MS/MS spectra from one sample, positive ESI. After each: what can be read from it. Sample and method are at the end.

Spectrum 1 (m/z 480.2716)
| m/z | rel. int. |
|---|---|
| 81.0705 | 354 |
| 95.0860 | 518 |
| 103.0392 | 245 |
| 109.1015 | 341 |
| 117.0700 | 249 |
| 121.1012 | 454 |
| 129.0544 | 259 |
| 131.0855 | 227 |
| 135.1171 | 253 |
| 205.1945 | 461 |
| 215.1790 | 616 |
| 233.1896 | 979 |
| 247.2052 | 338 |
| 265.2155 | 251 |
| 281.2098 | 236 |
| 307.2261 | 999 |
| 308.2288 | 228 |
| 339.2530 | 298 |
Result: Fragments with one fitting formula: 135.1171 C10H15+, 131.0855 C10H11+, 121.1012 C9H13+, 117.0700 C9H9+, 109.1015 C8H13+, 103.0392 C4H7O3+, 95.0860 C7H11+, 81.0705 C6H9+. Elutes at 13.0 min.

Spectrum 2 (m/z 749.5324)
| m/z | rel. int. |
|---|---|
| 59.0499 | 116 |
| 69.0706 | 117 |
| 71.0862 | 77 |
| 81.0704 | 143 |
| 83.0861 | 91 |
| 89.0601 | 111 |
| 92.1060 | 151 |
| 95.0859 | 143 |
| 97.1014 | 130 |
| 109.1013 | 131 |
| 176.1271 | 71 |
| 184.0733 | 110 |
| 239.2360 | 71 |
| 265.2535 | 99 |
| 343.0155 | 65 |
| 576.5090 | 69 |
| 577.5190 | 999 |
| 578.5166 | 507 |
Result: Fragments with one fitting formula: 109.1013 C8H13+, 97.1014 C7H13+, 95.0859 C7H11+, 89.0601 C4H9O2+, 83.0861 C6H11+, 81.0704 C6H9+, 71.0862 C5H11+, 69.0706 C5H9+, 59.0499 C3H7O+. Elutes at 13.0 min.

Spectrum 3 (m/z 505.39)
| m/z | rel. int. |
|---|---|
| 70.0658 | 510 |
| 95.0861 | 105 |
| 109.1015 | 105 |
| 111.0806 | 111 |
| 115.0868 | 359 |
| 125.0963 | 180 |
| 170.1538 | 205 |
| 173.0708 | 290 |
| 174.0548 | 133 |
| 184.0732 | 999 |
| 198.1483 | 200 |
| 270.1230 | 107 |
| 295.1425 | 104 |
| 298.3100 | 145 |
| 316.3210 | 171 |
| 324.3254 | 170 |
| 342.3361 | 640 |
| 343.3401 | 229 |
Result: Fragments with one fitting formula: 125.0963 C8H13O+, 115.0868 C5H11N2O+, 111.0806 C7H11O+, 109.1015 C8H13+, 95.0861 C7H11+, 70.0658 C4H8N+. Commonly read as 70.0658 (proline immonium), though other structures fit. Elutes at 13.1 min.

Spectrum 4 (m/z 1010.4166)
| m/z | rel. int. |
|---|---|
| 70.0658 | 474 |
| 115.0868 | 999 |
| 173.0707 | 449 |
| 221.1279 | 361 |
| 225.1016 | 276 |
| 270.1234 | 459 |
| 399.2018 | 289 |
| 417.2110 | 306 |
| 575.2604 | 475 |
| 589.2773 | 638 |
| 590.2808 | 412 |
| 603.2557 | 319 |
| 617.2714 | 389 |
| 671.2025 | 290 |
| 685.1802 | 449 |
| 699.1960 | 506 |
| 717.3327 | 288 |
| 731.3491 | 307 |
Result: Fragments with one fitting formula: 115.0868 C5H11N2O+, 70.0658 C4H8N+. Commonly read as 70.0658 (proline immonium), though other structures fit. Elutes at 13.0 min.

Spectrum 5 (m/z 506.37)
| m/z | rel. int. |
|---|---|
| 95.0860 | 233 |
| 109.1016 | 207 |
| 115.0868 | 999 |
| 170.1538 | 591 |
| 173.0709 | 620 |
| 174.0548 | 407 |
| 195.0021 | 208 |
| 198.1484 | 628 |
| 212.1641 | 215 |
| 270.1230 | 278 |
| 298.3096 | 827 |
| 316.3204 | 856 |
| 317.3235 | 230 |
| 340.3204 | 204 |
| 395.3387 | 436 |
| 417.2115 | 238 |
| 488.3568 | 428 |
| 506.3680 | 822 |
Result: Fragments with one fitting formula: 115.0868 C5H11N2O+, 109.1016 C8H13+, 95.0860 C7H11+. Elutes at 13.0 min.

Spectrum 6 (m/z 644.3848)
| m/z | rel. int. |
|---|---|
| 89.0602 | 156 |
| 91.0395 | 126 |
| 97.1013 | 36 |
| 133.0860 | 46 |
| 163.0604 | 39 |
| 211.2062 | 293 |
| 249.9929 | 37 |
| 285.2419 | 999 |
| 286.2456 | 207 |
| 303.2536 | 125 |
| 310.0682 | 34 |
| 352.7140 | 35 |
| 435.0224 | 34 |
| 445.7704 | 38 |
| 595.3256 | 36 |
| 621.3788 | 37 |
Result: Fragments with one fitting formula: 91.0395 C3H7O3+, 89.0602 C4H9O2+. Commonly read as 89.0602 (polyethylene glycol unit), though other structures fit. Elutes at 13.1 min.

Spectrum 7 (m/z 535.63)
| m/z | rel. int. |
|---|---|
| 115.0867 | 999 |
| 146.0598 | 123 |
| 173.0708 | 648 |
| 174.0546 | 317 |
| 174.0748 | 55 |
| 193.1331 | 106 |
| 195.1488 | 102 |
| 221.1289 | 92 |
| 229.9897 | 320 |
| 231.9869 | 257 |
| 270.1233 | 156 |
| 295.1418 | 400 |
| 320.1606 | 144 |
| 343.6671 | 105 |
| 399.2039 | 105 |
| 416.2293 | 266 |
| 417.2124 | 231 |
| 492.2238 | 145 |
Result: Fragments with one fitting formula: 115.0867 C5H11N2O+. Elutes at 13.1 min.

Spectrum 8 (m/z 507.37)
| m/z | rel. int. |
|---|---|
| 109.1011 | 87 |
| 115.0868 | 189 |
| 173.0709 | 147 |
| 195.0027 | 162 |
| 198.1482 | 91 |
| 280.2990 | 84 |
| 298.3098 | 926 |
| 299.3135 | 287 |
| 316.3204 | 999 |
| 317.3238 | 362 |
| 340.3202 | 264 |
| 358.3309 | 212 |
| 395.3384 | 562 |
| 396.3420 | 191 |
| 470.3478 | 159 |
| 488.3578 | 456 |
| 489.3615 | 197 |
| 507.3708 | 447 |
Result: Fragments with one fitting formula: 115.0868 C5H11N2O+, 109.1011 C8H13+. Elutes at 13.0 min.

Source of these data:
Source: Theonella swinhoei
Acquired on: Q Exactive
Preparation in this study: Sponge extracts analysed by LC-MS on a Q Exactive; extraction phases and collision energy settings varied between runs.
Material: sponge tissue
Data set: Theonella swinhoei (white chemotype)
Accession: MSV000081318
